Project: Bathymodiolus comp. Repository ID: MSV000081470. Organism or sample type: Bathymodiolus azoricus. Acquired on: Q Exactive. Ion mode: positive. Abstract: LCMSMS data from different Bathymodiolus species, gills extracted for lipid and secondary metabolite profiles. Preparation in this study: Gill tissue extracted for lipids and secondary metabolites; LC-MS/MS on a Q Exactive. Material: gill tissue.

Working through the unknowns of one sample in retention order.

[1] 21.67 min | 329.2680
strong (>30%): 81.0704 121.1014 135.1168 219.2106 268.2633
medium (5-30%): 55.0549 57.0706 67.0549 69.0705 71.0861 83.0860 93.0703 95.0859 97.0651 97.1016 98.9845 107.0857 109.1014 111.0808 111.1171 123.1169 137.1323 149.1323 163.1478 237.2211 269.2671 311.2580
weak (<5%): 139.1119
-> Ion formula C19H37O4+; adduct and structure open. Class: Glycerolipids.
Peak formulas, by exact mass: 55.0549 C4H7+ | 57.0706 C4H9+ | 67.0549 C5H7+ | 69.0705 C5H9+ | 71.0861 C5H11+ | 81.0704 C6H9+ | 83.0860 C6H11+ | 93.0703 C7H9+ | 95.0859 C7H11+ | 97.0651 C6H9O+ | 97.1016 C7H13+ | 107.0857 C8H11+ | 109.1014 C8H13+ | 111.0808 C7H11O+ | 111.1171 C8H15+ | 121.1014 C9H13+ | 123.1169 C9H15+ | 135.1168 C10H15+ (loss of C9H22O4) | 137.1323 C10H17+ (loss of C9H20O4) | 139.1119 C9H15O+ (loss of C10H22O3) | 149.1323 C11H17+ (loss of C8H20O4) | 163.1478 C12H19+ (loss of C7H18O4) | 219.2106 C16H27+ (loss of C3H10O4) | 237.2211 C16H29O+ (loss of C3H8O3) | 311.2580 C19H35O3+ (loss of H2O)

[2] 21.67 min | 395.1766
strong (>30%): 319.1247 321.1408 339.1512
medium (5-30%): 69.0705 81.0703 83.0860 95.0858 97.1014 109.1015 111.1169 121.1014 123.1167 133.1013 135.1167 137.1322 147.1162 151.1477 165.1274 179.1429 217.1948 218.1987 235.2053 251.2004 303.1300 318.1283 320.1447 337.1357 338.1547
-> Losses from the precursor: C2H5NO2 to 320.1447. Small ions: 137.1322 C10H17+, 135.1167 C10H15+, 133.1013 C10H13+, 123.1167 C9H15+, 121.1014 C9H13+, 111.1169 C8H15+, 109.1015 C8H13+, 97.1014 C7H13+, 95.0858 C7H11+, 83.0860 C6H11+, 81.0703 C6H9+, 69.0705 C5H9+.

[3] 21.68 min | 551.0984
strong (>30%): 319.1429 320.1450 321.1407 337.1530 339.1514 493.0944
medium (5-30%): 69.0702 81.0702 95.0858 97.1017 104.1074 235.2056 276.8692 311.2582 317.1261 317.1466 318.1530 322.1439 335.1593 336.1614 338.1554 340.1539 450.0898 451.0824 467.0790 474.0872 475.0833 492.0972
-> Small ions: 104.1074 C5H14NO+, 97.1017 C7H13+, 95.0858 C7H11+, 81.0702 C6H9+, 69.0702 C5H9+.

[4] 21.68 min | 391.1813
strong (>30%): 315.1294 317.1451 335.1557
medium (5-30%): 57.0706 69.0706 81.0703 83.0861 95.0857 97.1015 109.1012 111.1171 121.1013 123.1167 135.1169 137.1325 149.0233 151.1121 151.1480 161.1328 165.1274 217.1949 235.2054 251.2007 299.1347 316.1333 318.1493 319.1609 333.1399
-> Ranked ion formulas (unconfirmed): C17H32N2O4PS+ (97% of fragment height). Top candidate: [M+H]+ of C17H31N2O4PS. If C17H32N2O4PS+: fragments: 335.1557 C14H28N2O3PS+, 333.1399 C14H26N2O3PS+, 235.2054 C16H27O+, 217.1949 C16H25+, 165.1274 C11H17O+, 161.1328 C12H17+, 151.1480 C11H19+, 151.1121 C10H15O+, 137.1325 C10H17+, 135.1169 C10H15+, 123.1167 C9H15+, 121.1013 C9H13+, 111.1171 C8H15+, 109.1012 C8H13+, 97.1015 C7H13+, 95.0857 C7H11+, 83.0861 C6H11+, 81.0703 C6H9+, 69.0706 C5H9+, 57.0706 C4H9+.

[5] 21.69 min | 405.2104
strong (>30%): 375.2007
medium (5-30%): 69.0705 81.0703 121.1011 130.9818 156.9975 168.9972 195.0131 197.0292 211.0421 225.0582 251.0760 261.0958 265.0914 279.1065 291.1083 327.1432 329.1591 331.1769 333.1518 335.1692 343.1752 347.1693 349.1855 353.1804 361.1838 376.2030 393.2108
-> Losses from the precursor: CH2O to 375.2007. Small ions: 121.1011 C9H13+, 81.0703 C6H9+, 69.0705 C5H9+.

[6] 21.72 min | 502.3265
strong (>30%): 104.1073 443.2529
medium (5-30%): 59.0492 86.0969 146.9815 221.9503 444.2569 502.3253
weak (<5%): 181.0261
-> C24H50NNaO6P+; most likely C24H50NO6P as [M+Na]+. No structure assigned. Class: Glycerophospholipids.
Peak formulas, by exact mass: 59.0492 C3H7O+ | 86.0969 C5H12N+ | 104.1073 C5H14NO+ | 146.9815 C2H5NaO4P+ | 443.2529 C21H41NaO6P+ (loss of C3H9N) | 502.3253 C24H50NNaO6P+ precursor

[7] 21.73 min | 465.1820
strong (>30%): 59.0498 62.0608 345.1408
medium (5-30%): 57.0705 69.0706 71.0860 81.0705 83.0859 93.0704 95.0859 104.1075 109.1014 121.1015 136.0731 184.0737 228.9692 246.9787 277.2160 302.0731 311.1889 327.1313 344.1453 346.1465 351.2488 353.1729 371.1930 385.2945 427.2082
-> Small ions: 121.1015 C9H13+, 109.1014 C8H13+, 104.1075 C5H14NO+, 95.0859 C7H11+, 93.0704 C7H9+, 83.0859 C6H11+, 81.0705 C6H9+, 71.0860 C5H11+, 69.0706 C5H9+, 62.0608 C2H8NO+, 59.0498 C3H7O+, 57.0705 C4H9+.

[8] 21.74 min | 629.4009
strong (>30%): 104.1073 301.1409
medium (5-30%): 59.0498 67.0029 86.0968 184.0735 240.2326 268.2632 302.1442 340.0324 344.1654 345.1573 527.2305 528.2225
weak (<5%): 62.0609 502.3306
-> Small ions: 104.1073 C5H14NO+, 86.0968 C5H12N+, 59.0498 C3H7O+. Ranked ion formulas (unconfirmed): C32H57N2O10+ (84% of fragment height).

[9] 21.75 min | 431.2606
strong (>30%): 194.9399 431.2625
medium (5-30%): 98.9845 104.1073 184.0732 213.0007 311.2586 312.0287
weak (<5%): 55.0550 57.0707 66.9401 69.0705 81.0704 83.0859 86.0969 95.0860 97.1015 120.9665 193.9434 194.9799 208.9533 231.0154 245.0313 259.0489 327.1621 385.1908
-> Ion formula C20H40NaO8+; adduct and structure open. Another ion of the same compound would help confirm this.

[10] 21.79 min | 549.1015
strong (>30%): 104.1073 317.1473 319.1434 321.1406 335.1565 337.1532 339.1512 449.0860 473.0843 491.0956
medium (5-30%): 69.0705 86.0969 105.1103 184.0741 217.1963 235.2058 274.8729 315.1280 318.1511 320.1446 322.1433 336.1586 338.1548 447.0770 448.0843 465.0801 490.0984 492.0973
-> Small ions: 104.1073 C5H14NO+, 86.0969 C5H12N+, 69.0705 C5H9+.

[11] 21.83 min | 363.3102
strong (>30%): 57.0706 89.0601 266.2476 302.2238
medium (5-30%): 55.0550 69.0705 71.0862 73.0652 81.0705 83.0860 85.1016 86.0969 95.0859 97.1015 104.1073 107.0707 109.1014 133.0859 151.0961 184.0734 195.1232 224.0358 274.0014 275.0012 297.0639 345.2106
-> Small ions: 109.1014 C8H13+, 107.0707 C4H11O3+, 104.1073 C5H14NO+, 97.1015 C7H13+, 95.0859 C7H11+, 89.0601 C4H9O2+, 86.0969 C5H12N+, 85.1016 C6H13+, 83.0860 C6H11+, 81.0705 C6H9+, 73.0652 C4H9O+, 71.0862 C5H11+, 69.0705 C5H9+, 57.0706 C4H9+, 55.0550 C4H7+.

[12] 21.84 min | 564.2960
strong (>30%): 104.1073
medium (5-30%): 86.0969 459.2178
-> Small ions: 104.1073 C5H14NO+, 86.0969 C5H12N+. Ranked ion formulas (unconfirmed): C28H47NNaO7S+ (86% of fragment height).

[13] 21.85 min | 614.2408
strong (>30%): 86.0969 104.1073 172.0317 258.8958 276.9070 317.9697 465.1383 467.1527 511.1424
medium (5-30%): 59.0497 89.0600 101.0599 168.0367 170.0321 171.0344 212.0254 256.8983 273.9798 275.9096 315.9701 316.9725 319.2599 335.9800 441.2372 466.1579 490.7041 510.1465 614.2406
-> Small ions: 104.1073 C5H14NO+, 101.0599 C5H9O2+, 89.0600 C4H9O2+, 86.0969 C5H12N+, 59.0497 C3H7O+.

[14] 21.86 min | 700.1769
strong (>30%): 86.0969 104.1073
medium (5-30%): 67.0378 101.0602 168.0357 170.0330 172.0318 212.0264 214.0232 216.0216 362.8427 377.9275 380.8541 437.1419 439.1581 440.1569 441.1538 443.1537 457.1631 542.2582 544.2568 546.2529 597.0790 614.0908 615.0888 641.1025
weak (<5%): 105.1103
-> Small ions: 104.1073 C5H14NO+, 101.0602 C5H9O2+, 86.0969 C5H12N+.

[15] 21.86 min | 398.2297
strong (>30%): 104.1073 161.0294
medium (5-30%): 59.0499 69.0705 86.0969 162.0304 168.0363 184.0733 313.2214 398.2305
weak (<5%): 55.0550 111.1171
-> Probably LPC 9:0, C17H36NO7P, as [M+H]+.
Peak formulas, by exact mass: 55.0550 C4H7+ | 59.0499 C3H7O+ | 69.0705 C5H9+ | 86.0969 C5H12N+ | 104.1073 C5H14NO+ | 111.1171 C8H15+ | 184.0733 C5H15NO4P+ | 398.2305 C17H37NO7P+ precursor

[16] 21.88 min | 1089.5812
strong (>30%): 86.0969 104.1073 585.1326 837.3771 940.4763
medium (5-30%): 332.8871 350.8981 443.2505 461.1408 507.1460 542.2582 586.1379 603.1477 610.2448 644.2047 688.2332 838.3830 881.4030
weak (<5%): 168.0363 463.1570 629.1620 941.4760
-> Small ions: 104.1073 C5H14NO+, 86.0969 C5H12N+.

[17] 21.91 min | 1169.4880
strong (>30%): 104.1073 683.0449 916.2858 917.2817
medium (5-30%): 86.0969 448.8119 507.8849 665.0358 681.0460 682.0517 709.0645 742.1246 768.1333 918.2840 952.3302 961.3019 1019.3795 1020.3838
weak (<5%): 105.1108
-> Small ions: 104.1073 C5H14NO+, 86.0969 C5H12N+.

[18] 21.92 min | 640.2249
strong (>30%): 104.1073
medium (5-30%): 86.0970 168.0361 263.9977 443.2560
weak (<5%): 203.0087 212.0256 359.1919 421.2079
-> Small ions: 104.1073 C5H14NO+, 86.0970 C5H12N+.

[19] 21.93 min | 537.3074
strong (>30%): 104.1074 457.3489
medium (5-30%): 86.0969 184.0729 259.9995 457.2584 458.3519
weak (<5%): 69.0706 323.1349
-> Small ions: 104.1074 C5H14NO+, 86.0969 C5H12N+.
